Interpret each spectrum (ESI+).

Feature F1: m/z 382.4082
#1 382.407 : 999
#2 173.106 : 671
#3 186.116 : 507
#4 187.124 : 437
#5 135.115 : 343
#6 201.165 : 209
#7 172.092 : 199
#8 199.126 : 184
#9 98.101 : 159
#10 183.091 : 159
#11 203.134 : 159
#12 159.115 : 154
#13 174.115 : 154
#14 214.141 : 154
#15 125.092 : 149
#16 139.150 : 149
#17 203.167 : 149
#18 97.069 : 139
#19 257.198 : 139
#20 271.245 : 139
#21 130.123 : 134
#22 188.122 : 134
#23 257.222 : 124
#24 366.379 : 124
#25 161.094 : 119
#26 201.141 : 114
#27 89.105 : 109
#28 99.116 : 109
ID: Small ions: 173.106 C11H13N2+, 99.116 C7H15+. RT 9.9 min.

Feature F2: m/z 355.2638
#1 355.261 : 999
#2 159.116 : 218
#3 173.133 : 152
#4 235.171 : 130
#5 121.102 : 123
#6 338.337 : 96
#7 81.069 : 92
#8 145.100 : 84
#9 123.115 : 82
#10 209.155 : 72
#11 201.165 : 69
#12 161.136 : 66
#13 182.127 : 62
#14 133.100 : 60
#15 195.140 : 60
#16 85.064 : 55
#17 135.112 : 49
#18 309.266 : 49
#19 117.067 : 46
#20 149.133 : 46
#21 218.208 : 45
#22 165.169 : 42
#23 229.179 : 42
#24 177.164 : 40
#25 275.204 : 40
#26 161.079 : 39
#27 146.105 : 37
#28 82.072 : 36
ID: Composition C24H35O2+; not identified further. This scan alone may not settle the call. RT 9.9 min.

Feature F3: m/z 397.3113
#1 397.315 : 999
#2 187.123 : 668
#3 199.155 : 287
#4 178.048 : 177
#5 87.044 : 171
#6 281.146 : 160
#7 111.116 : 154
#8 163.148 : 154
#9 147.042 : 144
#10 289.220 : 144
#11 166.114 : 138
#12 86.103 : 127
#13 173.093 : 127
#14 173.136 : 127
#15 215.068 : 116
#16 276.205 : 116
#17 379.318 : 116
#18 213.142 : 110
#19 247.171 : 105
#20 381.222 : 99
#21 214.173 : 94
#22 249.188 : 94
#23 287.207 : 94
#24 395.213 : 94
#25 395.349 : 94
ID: Small ions: 111.116 C8H15+, 87.044 C4H7O2+. RT 10.1 min.

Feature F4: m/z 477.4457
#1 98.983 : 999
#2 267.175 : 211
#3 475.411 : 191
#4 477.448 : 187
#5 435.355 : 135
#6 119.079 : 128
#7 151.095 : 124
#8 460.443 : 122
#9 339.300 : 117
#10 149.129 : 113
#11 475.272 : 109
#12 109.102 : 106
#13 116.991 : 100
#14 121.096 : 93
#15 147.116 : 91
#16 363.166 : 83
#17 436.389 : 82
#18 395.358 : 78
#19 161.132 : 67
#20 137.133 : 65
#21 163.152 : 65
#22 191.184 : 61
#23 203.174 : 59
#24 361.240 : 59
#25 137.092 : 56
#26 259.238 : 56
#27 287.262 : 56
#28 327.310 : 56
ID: Small ions: 161.132 C12H17+, 147.116 C11H15+. RT 9.8 min.

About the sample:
Species: Homo sapiens
Acquired on: maXis impact HD
Material: stool (fecal swab)
Extract: 90% ethanol-water
Method: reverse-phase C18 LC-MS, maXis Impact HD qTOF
Study: American Gut Phase 1 - Metabolomics
